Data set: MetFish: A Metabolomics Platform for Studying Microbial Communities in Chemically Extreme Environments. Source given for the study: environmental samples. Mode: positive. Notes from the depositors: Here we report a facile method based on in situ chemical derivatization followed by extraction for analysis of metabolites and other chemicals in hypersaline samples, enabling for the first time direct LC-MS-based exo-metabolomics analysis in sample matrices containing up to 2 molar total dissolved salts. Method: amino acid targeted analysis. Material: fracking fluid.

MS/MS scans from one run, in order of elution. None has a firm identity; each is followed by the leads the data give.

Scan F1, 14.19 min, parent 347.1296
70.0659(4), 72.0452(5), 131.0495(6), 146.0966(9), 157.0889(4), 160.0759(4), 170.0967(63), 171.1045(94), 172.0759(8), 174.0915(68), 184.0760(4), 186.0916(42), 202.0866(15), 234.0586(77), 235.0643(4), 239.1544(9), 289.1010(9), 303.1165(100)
By mass alone: 146.0966 C10H12N+.

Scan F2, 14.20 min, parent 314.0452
109.0654(8) <C7H9O+>, 123.0809(15) <C8H11O+ loss of C6H2NNaO3S>, 157.0889(17) <C11H11N+•>, 158.0924(18), 159.0444(14) <C10H7O2+ loss of C4H6NNaO2S>, 160.0760(11) <C10H10NO+ loss of C4H3NaO3S>, 169.0869(9), 172.0760(79) <C11H10NO+ loss of C3H3NaO3S>, 173.0795(100), 174.0814(8), 175.0395(13) <C10H7O3+ loss of C4H6NNaOS>, 186.0917(8) <C12H12NO+ loss of C2HNaO3S>, 187.0506(8), 220.9906(50), 223.0064(43) <C10H7O4S+ loss of C4H6NNa>, 255.1230(9), 267.0367(41), 298.0739(12)
Ion formula probably C14H13NNaO4S+. Another ion of the same compound would help confirm this.

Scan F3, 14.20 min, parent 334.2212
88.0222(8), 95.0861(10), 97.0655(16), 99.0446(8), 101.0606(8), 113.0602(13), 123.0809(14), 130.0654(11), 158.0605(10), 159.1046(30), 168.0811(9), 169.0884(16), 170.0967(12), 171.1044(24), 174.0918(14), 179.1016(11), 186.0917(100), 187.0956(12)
Candidate ion formulas, none certain: C20H32NOS+ (64% of fragment height). By mass alone: 130.0654 C9H8N+, 123.0809 C8H11O+, 113.0602 C6H9O2+, 101.0606 C5H9O2+, 99.0446 C5H7O2+, 97.0655 C6H9O+, 95.0861 C7H11+.

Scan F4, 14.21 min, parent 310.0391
123.0808(9), 156.0806(8) <C11H10N+ loss of C2H2O6S>, 157.0889(64) <C11H11N+•>, 158.0923(23), 170.0968(31), 171.1044(43), 172.0760(100) <C11H10NO+ loss of C2H2O5S>, 173.0795(36), 174.0922(19), 186.0917(46) <C12H12NO+ loss of CO5S>, 187.0951(8), 220.9906(19), 223.0063(17) <C10H7O4S+ loss of C3H5NO2>, 234.0586(8), 264.0329(14) <C12H10NO4S+ loss of CH2O2>, 294.0674(86), 295.0697(20), 296.0662(6)
Ion formula probably C13H12NO6S+.

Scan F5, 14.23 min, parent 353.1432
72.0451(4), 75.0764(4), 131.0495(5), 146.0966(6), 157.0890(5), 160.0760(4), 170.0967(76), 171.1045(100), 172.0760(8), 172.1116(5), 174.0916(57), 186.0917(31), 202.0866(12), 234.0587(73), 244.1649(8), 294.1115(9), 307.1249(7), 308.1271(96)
By mass alone: 146.0966 C10H12N+.

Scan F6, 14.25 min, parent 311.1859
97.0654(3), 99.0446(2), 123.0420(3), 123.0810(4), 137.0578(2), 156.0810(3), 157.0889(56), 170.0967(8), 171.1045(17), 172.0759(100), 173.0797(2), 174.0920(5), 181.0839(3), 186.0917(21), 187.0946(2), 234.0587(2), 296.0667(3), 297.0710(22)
Ion formula probably C17H27O5+. This spectrum alone may not be enough to confirm it. Some main peaks are unassigned, so the spectrum may be mixed.

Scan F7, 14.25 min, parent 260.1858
81.0706(24) <C6H9+ loss of C7H17NO4>, 95.0862(44) <C7H11+ loss of C6H15NO4>, 97.0655(27) <C6H9O+ loss of C7H17NO3>, 99.0811(66) <C6H11O+ loss of C7H15NO3>, 107.0862(26) <C8H11+ loss of C5H15NO4>, 109.0653(100) <C7H9O+ loss of C6H17NO3>, 113.0603(32) <C6H9O2+ loss of C7H17NO2>, 121.1017(41) <C9H13+ loss of C4H13NO4>, 123.0809(71) <C8H11O+ loss of C5H15NO3>, 130.0655(62), 137.0963(23) <C9H13O+ loss of C4H13NO3>, 169.0863(88), 183.1020(28) <C10H15O3+ loss of C3H11NO>, 184.9567(23), 189.9621(33), 207.1385(30) <C13H19O2+ loss of 2 H2O + NH3>, 207.9727(37), 232.0059(29)
Ion formula probably C13H26NO4+.

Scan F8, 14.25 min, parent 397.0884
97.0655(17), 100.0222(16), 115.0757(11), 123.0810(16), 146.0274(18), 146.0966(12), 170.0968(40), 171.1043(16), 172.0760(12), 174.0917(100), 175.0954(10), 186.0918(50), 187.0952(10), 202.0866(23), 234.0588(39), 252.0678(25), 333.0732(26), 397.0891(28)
Precursor loses CH2O2 + H2O to 333.0732. By mass alone: 146.0966 C10H12N+, 123.0810 C8H11O+, 115.0757 C6H11O2+, 97.0655 C6H9O+.

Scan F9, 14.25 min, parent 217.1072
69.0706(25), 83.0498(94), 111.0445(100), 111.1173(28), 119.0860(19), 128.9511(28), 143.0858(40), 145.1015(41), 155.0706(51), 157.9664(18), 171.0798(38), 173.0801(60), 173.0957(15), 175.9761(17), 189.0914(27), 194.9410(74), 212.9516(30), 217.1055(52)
By mass alone: 111.1173 C8H15+, 111.0445 C6H7O2+, 83.0498 C5H7O+, 69.0706 C5H9+.

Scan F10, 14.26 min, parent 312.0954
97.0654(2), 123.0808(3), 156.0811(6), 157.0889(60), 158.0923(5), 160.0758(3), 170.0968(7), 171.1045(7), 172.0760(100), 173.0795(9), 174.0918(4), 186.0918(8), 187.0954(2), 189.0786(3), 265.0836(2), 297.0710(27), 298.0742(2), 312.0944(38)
By mass alone: 156.0811 C11H10N+.

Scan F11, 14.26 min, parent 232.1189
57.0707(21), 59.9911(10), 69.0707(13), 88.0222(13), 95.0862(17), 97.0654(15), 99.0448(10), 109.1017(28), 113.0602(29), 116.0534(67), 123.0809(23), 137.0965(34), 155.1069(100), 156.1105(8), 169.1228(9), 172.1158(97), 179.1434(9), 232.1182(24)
By mass alone: 123.0809 C8H11O+, 113.0602 C6H9O2+, 99.0448 C5H7O2+, 97.0654 C6H9O+, 95.0862 C7H11+, 69.0707 C5H9+, 57.0707 C4H9+.

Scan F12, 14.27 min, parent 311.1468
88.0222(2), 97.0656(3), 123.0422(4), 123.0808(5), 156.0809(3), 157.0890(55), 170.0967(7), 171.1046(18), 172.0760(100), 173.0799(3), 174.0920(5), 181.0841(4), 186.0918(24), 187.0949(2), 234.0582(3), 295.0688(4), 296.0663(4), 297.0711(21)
Ion formula probably C14H24NaO6+. This spectrum alone may not be enough to confirm it. Some main peaks are unassigned, so the spectrum may be mixed.

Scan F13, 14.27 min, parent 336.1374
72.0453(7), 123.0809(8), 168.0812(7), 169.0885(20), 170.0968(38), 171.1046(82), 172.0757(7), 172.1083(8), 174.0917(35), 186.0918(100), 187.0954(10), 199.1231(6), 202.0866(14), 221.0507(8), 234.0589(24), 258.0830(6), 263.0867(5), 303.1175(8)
By mass alone: 123.0809 C8H11O+, 72.0453 C3H6NO+.

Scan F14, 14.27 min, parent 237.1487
123.0808(56) <C8H11O+ loss of C6H10O2>, 137.0964(33) <C9H13O+ loss of C5H8O2>, 145.0890(27), 157.0761(100), 157.0887(44), 158.0736(61) <C11H10O+•>, 159.1171(27) <C12H15+ loss of C2H6O3>, 161.0124(49), 171.0919(37), 172.0878(19), 172.0984(43), 173.0977(41) <C12H13O+ loss of C2H8O2>, 177.1277(21) <C12H17O+ loss of C2H4O2>, 179.0231(25), 179.1069(62) <C11H15O2+ loss of C3H6O>, 210.0222(23), 222.0462(56), 237.1469(24) <C14H21O3+ precursor>
Ion C14H21O3+, likely [M+H]+ of C14H20O3; structure open.

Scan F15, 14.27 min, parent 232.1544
57.0707(36) <C4H9+ loss of C7H13NO4>, 59.9911(17), 69.0707(18) <C5H9+ loss of C6H13NO4>, 88.0222(15), 95.0862(24) <C7H11+ loss of C4H11NO4>, 97.0654(21) <C6H9O+ loss of C5H13NO3>, 99.0447(15) <C5H7O2+ loss of C6H15NO2>, 109.1017(49) <C8H13+ loss of C3H9NO4>, 113.0602(34) <C6H9O2+ loss of C5H13NO2>, 116.0534(94), 121.1016(9) <C9H13+ loss of C2H9NO4>, 123.0809(40) <C8H11O+ loss of C3H11NO3>, 137.0964(54) <C9H13O+ loss of C2H9NO3>, 155.1069(95) <C9H15O2+ loss of C2H7NO2>, 156.1104(8), 169.1228(12) <C10H17O2+ loss of CH5NO2>, 172.1157(100), 179.1434(8)
Ion C11H22NO4+, likely [M+NH4]+ of C11H18O4; structure open.

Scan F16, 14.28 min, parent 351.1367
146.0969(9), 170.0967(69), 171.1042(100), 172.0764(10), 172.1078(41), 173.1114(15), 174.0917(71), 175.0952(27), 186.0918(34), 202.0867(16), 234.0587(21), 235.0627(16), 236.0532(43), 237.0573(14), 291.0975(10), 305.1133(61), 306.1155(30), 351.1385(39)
By mass alone: 146.0969 C10H12N+.

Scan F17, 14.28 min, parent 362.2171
57.0708(26) <C4H9+>, 70.0659(15), 95.0863(11) <C7H11+>, 97.0655(28) <C6H9O+>, 99.0448(14) <C5H7O2+>, 99.0811(8) <C6H11O+>, 101.0604(8) <C5H9O2+>, 111.0810(9) <C7H11O+>, 113.0601(16) <C6H9O2+>, 115.0758(12) <C6H11O2+>, 123.0809(15) <C8H11O+>, 149.0236(39) <C8H5O3+>, 169.0865(13) <C9H13O3+ loss of C8H19NO4>, 186.0917(100) <C12H12NO+ loss of C5H20O6>, 187.0953(11), 202.0867(13), 227.1281(15) <C12H19O4+ loss of C5H13NO3>, 250.0544(13)
Ion formula probably C17H32NO7+.

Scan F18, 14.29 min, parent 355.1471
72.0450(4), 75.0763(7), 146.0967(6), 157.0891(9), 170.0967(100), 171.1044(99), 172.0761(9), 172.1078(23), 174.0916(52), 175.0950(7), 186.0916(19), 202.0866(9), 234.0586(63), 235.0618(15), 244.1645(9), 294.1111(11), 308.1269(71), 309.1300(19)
By mass alone: 146.0967 C10H12N+.

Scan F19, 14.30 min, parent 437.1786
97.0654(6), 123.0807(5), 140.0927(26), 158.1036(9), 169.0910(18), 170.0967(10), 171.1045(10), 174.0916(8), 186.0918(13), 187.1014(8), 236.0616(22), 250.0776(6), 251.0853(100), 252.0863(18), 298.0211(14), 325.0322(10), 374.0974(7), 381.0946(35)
By mass alone: 97.0654 C6H9O+.

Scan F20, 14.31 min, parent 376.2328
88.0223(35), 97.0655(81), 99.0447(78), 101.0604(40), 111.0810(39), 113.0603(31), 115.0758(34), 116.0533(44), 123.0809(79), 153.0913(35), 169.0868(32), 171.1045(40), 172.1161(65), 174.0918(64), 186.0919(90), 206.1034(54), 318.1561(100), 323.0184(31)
Candidate ion formulas, none certain: C18H34NO7+ (81% of fragment height). By mass alone: 123.0809 C8H11O+, 115.0758 C6H11O2+, 113.0603 C6H9O2+, 111.0810 C7H11O+, 101.0604 C5H9O2+, 99.0447 C5H7O2+, 97.0655 C6H9O+.

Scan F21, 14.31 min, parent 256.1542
88.0222(12), 95.0862(10) <C7H11+ loss of C6H11NO4>, 97.0654(14) <C6H9O+ loss of C7H13NO3>, 99.0447(10) <C5H7O2+ loss of C8H15NO2>, 109.1019(10) <C8H13+ loss of C5H9NO4>, 113.0602(9) <C6H9O2+ loss of C7H13NO2>, 115.0758(10) <C6H11O2+ loss of C7H11NO2>, 121.1017(10) <C9H13+ loss of C4H9NO4>, 123.0808(22) <C8H11O+ loss of C5H11NO3>, 137.0963(16) <C9H13O+ loss of C4H9NO3>, 161.0964(15) <C11H13O+ loss of C2H9NO3>, 167.9940(86), 179.1070(100) <C11H15O2+ loss of C2H7NO2>, 181.0863(30) <C10H13O3+ loss of C3H9NO>, 203.1073(10) <C13H15O2+ loss of 2 H2O + NH3>, 220.0251(30), 221.1177(22) <C13H17O3+ loss of H2O + NH3>, 238.0360(33)
Ion formula probably C13H22NO4+.

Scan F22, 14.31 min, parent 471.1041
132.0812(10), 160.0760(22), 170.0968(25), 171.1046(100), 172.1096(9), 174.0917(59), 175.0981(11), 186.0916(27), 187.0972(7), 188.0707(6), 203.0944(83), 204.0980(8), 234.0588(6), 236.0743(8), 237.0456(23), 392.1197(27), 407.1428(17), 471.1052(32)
Candidate ion formulas, none certain: C14H25N4O10P2+ (97% of fragment height). By mass alone: 132.0812 C9H10N+.

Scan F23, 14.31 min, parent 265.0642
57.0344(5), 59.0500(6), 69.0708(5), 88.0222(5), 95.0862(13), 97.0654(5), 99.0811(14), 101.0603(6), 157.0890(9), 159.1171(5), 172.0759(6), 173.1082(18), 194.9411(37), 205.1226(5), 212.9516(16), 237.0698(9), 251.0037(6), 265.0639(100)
Precursor loses CO to 237.0698. By mass alone: 173.1082 C11H13N2+, 101.0603 C5H9O2+, 99.0811 C6H11O+, 97.0654 C6H9O+, 95.0862 C7H11+, 69.0708 C5H9+, 59.0500 C3H7O+, 57.0344 C3H5O+.

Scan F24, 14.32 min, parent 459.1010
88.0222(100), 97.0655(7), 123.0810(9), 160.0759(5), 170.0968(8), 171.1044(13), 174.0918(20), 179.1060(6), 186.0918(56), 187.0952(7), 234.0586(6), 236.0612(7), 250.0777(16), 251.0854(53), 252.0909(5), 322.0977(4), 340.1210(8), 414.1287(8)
By mass alone: 123.0810 C8H11O+, 97.0655 C6H9O+.

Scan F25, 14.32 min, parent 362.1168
57.0707(12) <C4H9+>, 70.0659(8) <C4H8N+>, 95.0861(8) <C7H11+>, 97.0655(20) <C6H9O+>, 99.0447(9) <C5H7O2+>, 113.0601(11) <C6H9O2+>, 113.0715(8) <C5H9N2O+>, 115.0759(8) <C6H11O2+>, 123.0809(11) <C8H11O+>, 141.0914(9) <C8H13O2+>, 149.0237(20) <C8H5O3+>, 169.0863(21) <C9H13O3+ loss of C8H7N3OS>, 186.0918(100) <C12H12NO+ loss of C5H8N2O3S>, 187.0953(10), 202.0868(14) <C12H12NO2+ loss of C5H8N2O2S>, 227.1282(27), 250.0539(13) <C12H12NO3S+ loss of C5H8N2O>, 362.1213(12) <C17H20N3O4S+ precursor>
Ion formula probably C17H20N3O4S+.
Chance of each structure for C17H19N3O4S [M+H]+: Cc1noc(NS(=O)(=O)c2cccc3c(N(C)C)ccc(O)c23)c1C (in silico) 13%; other 87%
